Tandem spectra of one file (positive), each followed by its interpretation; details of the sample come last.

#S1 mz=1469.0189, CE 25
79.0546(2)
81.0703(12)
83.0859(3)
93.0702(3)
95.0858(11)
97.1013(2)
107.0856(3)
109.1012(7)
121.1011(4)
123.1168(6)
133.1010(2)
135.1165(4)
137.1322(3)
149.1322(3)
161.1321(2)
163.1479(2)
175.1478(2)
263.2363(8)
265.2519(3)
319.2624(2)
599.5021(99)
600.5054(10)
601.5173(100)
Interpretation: The ion is C81H148NO17P2+. Much of the strong signal is not assigned to this ion. Elutes at 934 s.

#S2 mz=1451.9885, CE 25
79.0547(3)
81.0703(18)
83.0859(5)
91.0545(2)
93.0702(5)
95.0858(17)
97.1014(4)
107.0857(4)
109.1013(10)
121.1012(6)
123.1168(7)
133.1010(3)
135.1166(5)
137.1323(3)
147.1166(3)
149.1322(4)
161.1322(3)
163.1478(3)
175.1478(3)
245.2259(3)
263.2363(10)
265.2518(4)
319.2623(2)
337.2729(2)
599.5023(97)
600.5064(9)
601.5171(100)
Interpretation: The ion is C81H145O17P2+. Much of the strong signal is not assigned to this ion. Elutes at 935 s.

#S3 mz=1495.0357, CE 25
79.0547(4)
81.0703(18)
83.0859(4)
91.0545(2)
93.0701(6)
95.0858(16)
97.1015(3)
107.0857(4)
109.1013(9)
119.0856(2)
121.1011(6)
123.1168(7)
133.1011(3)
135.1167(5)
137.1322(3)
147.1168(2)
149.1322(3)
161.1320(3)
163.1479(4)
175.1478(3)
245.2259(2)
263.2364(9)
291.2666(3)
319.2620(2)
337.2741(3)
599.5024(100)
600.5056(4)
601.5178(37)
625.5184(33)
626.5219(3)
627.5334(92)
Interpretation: Ion formula probably C83H150NO17P2+. Much of the strong signal is not assigned to this ion. Elutes at 935 s.

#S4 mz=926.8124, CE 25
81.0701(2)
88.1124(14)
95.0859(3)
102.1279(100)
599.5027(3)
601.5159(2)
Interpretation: Ion formula probably C59H108NO6+. Elutes at 935 s.

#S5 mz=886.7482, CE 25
81.0703(10) [C6H9+]
83.0859(6) [C6H11+]
85.1017(3)
88.1125(22)
93.0703(3)
95.0859(14) [C7H11+]
97.1015(4) [C7H13+]
107.0858(2)
109.1013(9) [C8H13+]
111.1170(2)
121.1012(4) [C9H13+]
123.1169(5) [C9H15+]
133.1007(2)
135.1166(4) [C10H15+]
137.1324(3)
149.1326(2)
161.1323(2)
239.2368(6) [C16H31O+]
257.1897(2)
263.2368(4)
265.2523(3)
275.2003(4)
276.2028(2)
313.2729(10)
339.2889(4) [C21H39O3+]
573.4866(19) [C37H65O4+]
575.5024(100) [C37H67O4+]
577.5178(51) [C37H69O4+]
599.5034(6) [C39H67O4+]
601.5195(6) [C39H69O4+]
603.5353(8) [C39H71O4+]
613.4799(4)
627.5326(3)
Interpretation: Ion formula probably C55H100NO7+. Elutes at 936 s.

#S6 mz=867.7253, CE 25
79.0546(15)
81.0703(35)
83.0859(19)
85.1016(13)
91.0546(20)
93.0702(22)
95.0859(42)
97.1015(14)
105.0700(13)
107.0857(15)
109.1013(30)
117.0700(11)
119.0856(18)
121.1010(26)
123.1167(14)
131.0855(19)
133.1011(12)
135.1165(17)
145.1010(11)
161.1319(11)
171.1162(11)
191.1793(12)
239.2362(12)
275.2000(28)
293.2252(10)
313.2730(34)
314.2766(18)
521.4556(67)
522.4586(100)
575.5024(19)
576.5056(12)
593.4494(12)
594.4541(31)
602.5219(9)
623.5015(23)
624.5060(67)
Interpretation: The ion is C55H96NO6+. Class: Glycerolipids. What was isolated is the M+1 isotope of that ion. Elutes at 937 s.

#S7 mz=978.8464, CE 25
102.1280(100) [C6H16N+]
Interpretation: Ion formula probably C63H112NO6+. Elutes at 937 s.

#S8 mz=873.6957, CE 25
79.0548(1) [C6H7+]
81.0704(2) [C6H9+]
83.0859(1) [C6H11+]
93.0703(1) [C7H9+]
95.0859(2) [C7H11+]
97.0741(3)
97.0821(1)
97.1014(1) [C7H13+]
109.1014(1) [C8H13+]
119.0855(1) [C9H11+]
121.1014(1) [C9H13+]
123.1167(1) [C9H15+]
133.1011(1) [C10H13+]
135.1169(1) [C10H15+]
161.1325(1) [C12H17+]
299.1983(1) [C18H28NaO2+]
313.2727(1)
337.2756(1) [C21H37O3+]
569.4537(1) [C35H62NaO4+]
571.4697(2) [C35H64NaO4+]
573.4821(1)
574.4877(1)
575.5014(5) [C35H68NaO4+]
576.5033(2)
577.5136(2)
578.5096(1) [C40H66O2+•]
579.5194(1)
593.4536(4) [C37H62NaO4+]
595.4709(3)
597.4849(5) [C37H66NaO4+]
599.4942(1)
600.5009(1)
617.4513(6)
619.4651(1)
645.4859(1) [C41H66NaO4+]
873.6921(100) [C55H94NaO6+ precursor]
Interpretation: The ion is C55H94NaO6+. Class: Glycerolipids. Elutes at 938 s.

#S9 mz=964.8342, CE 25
88.1125(100) [C5H14N+]
95.0857(2)
102.1280(5) [C6H16N+]
601.5177(2)
603.5341(13) [C39H71O4+]
Interpretation: Ion formula probably C62H110NO6+. A better scan would help confirm this. Elutes at 938 s.

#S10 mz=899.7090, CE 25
79.0547(1) [C6H7+]
81.0703(3) [C6H9+]
83.0863(1) [C6H11+]
91.0547(1) [C7H7+]
93.0703(1) [C7H9+]
95.0858(3) [C7H11+]
97.1014(1) [C7H13+]
99.9646(3)
107.0855(1) [C8H11+]
109.1014(1) [C8H13+]
119.0859(1) [C9H11+]
121.1012(1) [C9H13+]
123.1166(1) [C9H15+]
133.1012(1) [C10H13+]
135.1165(1) [C10H15+]
161.1320(1) [C12H17+]
224.9150(1)
337.2709(1) [C19H38NaO3+]
339.2885(1) [C19H40NaO3+]
573.4866(1)
595.4696(2) [C37H64NaO4+]
597.4856(3) [C37H66NaO4+]
599.5010(3) [C37H68NaO4+]
600.5010(2)
601.5146(4)
602.5143(2)
603.5223(1)
604.5294(1)
605.5396(1)
617.4487(4)
619.4692(8) [C39H64NaO4+]
621.4847(3) [C39H66NaO4+]
623.5000(4) [C39H68NaO4+]
645.4858(1) [C41H66NaO4+]
671.5010(1) [C43H68NaO4+]
899.7078(100) [C57H96NaO6+ precursor]
Interpretation: Ion C57H96NaO6+, likely [M+Na]+ of C57H96O6; structure open. Elutes at 938 s.

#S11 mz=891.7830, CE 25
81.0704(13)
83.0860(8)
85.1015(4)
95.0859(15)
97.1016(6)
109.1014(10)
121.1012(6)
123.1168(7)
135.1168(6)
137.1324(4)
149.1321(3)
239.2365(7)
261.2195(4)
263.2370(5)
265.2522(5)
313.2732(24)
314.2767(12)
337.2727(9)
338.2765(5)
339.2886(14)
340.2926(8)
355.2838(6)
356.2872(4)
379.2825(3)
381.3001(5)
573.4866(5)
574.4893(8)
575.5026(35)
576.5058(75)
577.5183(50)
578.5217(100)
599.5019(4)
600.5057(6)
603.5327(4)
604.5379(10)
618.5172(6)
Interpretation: The ion is C55H104NO7+. What was isolated is the M+1 isotope of that ion. Elutes at 939 s.

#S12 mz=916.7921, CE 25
79.0548(3)
81.0704(12) [C6H9+]
83.0860(7) [C6H11+]
93.0703(3)
95.0859(14) [C7H11+]
97.1016(5) [C7H13+]
107.0857(3)
109.1014(9) [C8H13+]
111.1169(3)
119.0857(3)
121.1012(8) [C9H13+]
123.1168(5) [C9H15+]
133.1009(3)
135.1167(7) [C10H15+]
137.1323(3)
149.1323(4) [C11H17+]
163.1483(3)
245.2262(3)
247.2419(3)
261.2208(2)
263.2365(6) [C18H31O+]
265.2522(9) [C18H33O+]
313.2737(3)
337.2731(17) [C21H37O3+]
339.2886(29) [C21H39O3+]
379.2833(6)
381.2997(9) [C23H41O4+]
575.5031(6) [C37H67O4+]
577.5168(3)
578.5211(3)
579.5261(5)
599.5034(15) [C39H67O4+]
601.5185(100) [C39H69O4+]
603.5342(52) [C39H71O4+]
617.5147(6) [C39H69O5+]
619.5337(2)
Interpretation: Ion formula probably C57H106NO7+. Elutes at 939 s.

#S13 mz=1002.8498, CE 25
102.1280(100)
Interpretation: Ion formula probably C65H112NO6+. A better scan would help confirm this. Elutes at 939 s.

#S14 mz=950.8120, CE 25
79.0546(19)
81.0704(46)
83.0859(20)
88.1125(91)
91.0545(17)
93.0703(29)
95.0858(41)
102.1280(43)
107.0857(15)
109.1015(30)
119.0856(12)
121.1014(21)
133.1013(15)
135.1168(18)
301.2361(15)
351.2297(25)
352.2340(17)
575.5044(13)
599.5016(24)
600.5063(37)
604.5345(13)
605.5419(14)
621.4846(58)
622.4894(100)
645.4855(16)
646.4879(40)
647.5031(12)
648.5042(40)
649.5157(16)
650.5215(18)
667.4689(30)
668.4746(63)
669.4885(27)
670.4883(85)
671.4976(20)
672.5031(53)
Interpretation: Ion formula probably C59H109NNaO6+. Another ion of the same compound would help confirm this. Elutes at 939 s.

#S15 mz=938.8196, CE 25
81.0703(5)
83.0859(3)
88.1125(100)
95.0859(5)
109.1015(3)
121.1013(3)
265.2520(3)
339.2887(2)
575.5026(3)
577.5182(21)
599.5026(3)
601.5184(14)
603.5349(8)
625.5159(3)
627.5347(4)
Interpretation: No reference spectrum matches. Formula: undetermined. Low-mass fragments fit 95.0859 C7H11+, 88.1125 C5H14N+. Elutes at 940 s.

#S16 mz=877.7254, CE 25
81.0703(23) [C6H9+]
83.0860(9) [C6H11+]
93.0702(8) [C7H9+]
95.0859(23) [C7H11+]
97.1014(8) [C7H13+]
102.1280(34)
109.1013(14) [C8H13+]
119.0855(8) [C9H11+]
121.1012(14) [C9H13+]
123.1169(9) [C9H15+]
133.1011(8) [C10H13+]
135.1166(11) [C10H15+]
149.1323(9) [C11H17+]
161.1322(11) [C12H17+]
175.1478(10) [C13H19+]
189.1635(11) [C14H21+]
203.1791(17) [C15H23+]
259.2050(15)
259.2411(9)
269.2257(24)
287.2362(51)
311.2580(19) [C19H35O3+]
337.2730(19) [C21H37O3+]
339.2899(8) [C21H39O3+]
573.4868(30) [C37H65O4+]
575.5021(8) [C37H67O4+]
576.5056(9)
580.5372(10)
595.4714(10) [C39H63O4+]
597.4874(22) [C39H65O4+]
599.5038(8) [C39H67O4+]
601.5195(9) [C39H69O4+]
604.5376(11)
623.5027(16) [C41H67O4+]
859.7161(12) [C57H95O5+ loss of H2O]
877.7258(100) [C57H97O6+ precursor]
Interpretation: The ion is C57H97O6+. Elutes at 940 s.

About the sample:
Instrument: Thermo Q Exactive Plus Orbitrap
Run type: pooled QC
Method: positive mode, reversed phase C18
Sample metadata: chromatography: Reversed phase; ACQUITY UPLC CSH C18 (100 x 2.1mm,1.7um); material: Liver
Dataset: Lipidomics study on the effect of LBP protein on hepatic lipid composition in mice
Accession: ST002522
